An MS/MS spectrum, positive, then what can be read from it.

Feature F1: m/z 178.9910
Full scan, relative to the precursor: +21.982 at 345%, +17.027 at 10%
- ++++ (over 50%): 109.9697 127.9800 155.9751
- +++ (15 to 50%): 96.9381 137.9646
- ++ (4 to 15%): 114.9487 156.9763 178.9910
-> Likely inorganic or metal-containing ion. Observed at 0.1 min. Energy setting: 30.

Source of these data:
Organism: Thermus thermophilus
Acquired on: Thermo Orbitrap Exploris 120
Strain: isolate AR1
Treatment: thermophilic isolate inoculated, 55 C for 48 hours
Group: thermophile
Material: sterilized milk culture
Method: positive ion mode
Run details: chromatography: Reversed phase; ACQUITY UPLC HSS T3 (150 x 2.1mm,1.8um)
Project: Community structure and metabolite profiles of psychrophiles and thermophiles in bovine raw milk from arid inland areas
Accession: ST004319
